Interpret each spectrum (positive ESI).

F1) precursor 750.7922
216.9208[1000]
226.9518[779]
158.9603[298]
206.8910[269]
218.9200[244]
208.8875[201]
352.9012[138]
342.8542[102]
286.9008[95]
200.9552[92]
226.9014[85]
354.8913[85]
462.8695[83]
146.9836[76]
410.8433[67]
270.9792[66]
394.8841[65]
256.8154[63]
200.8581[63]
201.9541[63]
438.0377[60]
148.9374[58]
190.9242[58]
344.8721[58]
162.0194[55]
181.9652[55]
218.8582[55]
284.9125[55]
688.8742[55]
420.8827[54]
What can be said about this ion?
Probably not a sample metabolite as such: salt cluster ion, C9H9O18Cl2Na12+. Retention time: 564 s.

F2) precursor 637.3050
581.2408[1000] [C29H43O8P2+ (C4H8 lost)]
393.0843[536] [C15H23O8P2+]
337.0213[534]
525.1799[491] [C25H35O8P2+]
582.2422[312]
526.1829[195]
637.3018[168] [precursor]
469.1177[122] [C21H27O8P2+]
147.1137[122]
338.0269[94]
239.0446[88]
394.0871[81]
583.2502[62]
295.1101[57]
What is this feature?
Best ion formula, uncertain: C33H51O8P2+. Retention time: 454 s.
Structure candidates for C33H50O8P2 [M+H]+, most likely first: CC(C)(C)c1ccc(OP2(=O)OCC3(CO2)COP(=O)(Oc2ccc(C(C)(C)C)cc2C(C)(C)C)OC3)c(C(C)(C)C)c1: 0.47; none of these: 0.53

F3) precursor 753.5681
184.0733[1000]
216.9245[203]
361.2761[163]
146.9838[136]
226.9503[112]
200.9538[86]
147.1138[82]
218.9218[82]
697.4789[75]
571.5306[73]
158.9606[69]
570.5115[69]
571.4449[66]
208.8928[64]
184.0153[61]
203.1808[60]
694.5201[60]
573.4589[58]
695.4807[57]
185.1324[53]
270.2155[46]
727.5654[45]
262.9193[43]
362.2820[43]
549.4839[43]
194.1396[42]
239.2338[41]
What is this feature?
Best ion formula, uncertain: C43H79NO7P+. What was isolated is the M+1 isotope of that ion. Retention time: 529 s.

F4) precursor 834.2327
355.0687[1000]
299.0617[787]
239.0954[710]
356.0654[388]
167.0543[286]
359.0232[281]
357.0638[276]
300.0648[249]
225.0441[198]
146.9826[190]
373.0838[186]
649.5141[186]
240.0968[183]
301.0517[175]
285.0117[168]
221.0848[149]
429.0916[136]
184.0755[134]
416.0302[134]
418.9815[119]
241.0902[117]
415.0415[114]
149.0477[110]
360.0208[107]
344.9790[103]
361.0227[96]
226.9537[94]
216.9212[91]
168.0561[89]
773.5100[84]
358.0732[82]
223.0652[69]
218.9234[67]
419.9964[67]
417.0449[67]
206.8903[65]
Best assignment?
Likely siloxane background ion. Retention time: 555 s.

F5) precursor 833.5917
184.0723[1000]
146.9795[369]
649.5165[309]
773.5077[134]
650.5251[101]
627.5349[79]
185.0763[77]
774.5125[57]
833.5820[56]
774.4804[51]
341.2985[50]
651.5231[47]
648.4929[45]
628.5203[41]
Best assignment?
Likely the lipid PC 40:7 (C48H82NO8P, [M+H]+). What was isolated is the M+1 isotope of that ion. Retention time: 484 s.

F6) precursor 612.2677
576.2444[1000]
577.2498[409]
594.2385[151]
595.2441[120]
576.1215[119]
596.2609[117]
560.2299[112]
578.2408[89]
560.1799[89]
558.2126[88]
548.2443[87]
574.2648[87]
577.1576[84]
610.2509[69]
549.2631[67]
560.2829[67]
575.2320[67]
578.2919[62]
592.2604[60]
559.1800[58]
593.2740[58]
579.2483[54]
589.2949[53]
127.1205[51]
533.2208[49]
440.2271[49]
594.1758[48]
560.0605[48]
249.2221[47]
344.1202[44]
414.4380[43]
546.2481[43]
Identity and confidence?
Precursor loses NH3 to 595.2441, 2 H2O to 576.2444. Retention time: 308 s.

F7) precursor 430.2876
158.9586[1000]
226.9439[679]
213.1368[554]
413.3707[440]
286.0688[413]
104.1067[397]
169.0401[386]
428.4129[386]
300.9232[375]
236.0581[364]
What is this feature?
Best ion formula, uncertain: C24H41NNaO4+. This ion alone may not settle the call. Much of the strong signal is not assigned to this ion. Retention time: 467 s.

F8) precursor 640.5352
283.2631[1000] [C18H35O2+]
133.0846[627]
177.1112[618]
311.2920[473] [C20H39O2+]
312.2958[412]
200.9470[397]
135.0077[364]
285.2689[291]
264.8447[264]
190.9082[255]
623.4975[255]
177.0690[251]
284.2471[236]
234.8822[233]
178.0883[224]
301.1388[221]
197.2248[209] [C14H29+]
221.1374[206]
341.3126[206]
234.9511[203]
Identity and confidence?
Tentatively CCCCCCCCCCCCCCCCCCOCCOCCOCCOCCOCCOCCOCCOCCO or a related isomer (C34H70O9, [M+NH4]+). Retention time: 505 s.
Structure candidates for C34H70O9 [M+NH4]+, most likely first: CCCCCCCCCCCCCCCCCCOCCOCCOCCOCCOCCOCCOCCOCCO: 0.57; none of these: 0.43

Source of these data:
Source given for the study: animalia
Instrument: maXis
Preparation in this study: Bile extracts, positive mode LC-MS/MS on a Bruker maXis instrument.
This injection: material: bile; method: positive mode LC-MS/MS, maXis
Title: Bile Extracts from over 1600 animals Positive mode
Keywords: Bile Acids, Animals, Bile Salts
